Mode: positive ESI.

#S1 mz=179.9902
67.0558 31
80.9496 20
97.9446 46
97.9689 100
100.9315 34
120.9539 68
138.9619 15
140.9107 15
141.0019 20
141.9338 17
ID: Reads as inorganic or metal-containing ion. (p = 0.65). Observed at 0.7 min.

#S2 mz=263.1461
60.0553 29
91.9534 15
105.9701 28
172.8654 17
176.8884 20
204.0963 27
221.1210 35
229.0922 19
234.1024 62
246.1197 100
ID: Likely Streptidine, NC(N)=NC1C(O)C(O)C(O)C(N=C(N)N)C1O (C8H18N6O4, [M+H]+). Much of the strong signal is not assigned to this ion. Observed at 0.9 min.

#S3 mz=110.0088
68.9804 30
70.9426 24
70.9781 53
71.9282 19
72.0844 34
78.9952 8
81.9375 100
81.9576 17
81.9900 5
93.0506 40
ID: Reads as inorganic or metal-containing ion. This scan alone may not settle the call. (p = 0.78). Observed at 0.7 min.

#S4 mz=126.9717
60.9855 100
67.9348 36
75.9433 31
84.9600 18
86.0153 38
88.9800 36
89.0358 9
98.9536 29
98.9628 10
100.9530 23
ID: Reads as inorganic or metal-containing ion. (p = 0.65). Observed at 0.6 min.

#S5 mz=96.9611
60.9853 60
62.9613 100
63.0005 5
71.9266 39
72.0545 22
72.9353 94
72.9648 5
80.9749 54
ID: Reads as inorganic or metal-containing ion. This scan alone may not settle the call. (p = 0.75). Observed at 0.7 min.

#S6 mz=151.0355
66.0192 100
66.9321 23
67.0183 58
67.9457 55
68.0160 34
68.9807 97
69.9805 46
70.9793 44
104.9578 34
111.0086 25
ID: Low-mass fragments fit 67.0183 C4H3O+. Observed at 0.7 min.

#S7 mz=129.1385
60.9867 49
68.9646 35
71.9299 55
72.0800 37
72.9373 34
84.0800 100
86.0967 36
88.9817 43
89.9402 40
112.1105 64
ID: Composition C7H17N2+; not identified further. Possibly formed in the source. Much of the strong signal is not assigned to this ion. Observed at 0.8 min.

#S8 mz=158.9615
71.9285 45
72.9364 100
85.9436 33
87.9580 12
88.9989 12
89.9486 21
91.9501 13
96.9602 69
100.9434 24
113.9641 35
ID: Reads as inorganic or metal-containing ion. (p = 0.80). Observed at 0.6 min.

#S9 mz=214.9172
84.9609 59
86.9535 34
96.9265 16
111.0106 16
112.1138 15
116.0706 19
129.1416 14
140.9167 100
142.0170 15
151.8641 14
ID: Losses from the precursor: C2H2O3 to 140.9167. Observed at 0.9 min.

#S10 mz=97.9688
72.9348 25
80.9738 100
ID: Reads as inorganic or metal-containing ion. This scan alone may not settle the call. (p = 0.78). Observed at 0.9 min.

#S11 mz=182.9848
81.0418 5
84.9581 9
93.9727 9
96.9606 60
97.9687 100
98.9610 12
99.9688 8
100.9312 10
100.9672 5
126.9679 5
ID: Reads as inorganic or metal-containing ion. (p = 0.80). Observed at 0.7 min.

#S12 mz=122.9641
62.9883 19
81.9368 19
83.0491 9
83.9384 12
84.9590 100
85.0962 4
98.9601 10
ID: Reads as inorganic or metal-containing ion. (p = 0.80). Observed at 0.7 min.

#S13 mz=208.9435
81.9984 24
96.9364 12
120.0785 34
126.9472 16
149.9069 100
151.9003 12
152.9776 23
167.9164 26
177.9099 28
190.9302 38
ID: Reads as inorganic or metal-containing ion. (p = 0.65). Observed at 0.7 min.

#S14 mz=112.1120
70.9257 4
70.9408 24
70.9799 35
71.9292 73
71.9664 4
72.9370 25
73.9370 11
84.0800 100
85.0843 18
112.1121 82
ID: Composition C7H14N+; not identified further. Possibly formed in the source. Much of the strong signal is not assigned to this ion. Observed at 0.9 min.

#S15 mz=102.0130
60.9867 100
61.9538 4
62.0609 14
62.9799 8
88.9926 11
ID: Reads as inorganic or metal-containing ion. (p = 0.65). Observed at 0.7 min.

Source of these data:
Organism or sample type: Homo sapiens
MS platform: 6540 Q-TOF LC/MS
Time: 16 h
Treatment: anti-CD3/CD28 antibodies
Material: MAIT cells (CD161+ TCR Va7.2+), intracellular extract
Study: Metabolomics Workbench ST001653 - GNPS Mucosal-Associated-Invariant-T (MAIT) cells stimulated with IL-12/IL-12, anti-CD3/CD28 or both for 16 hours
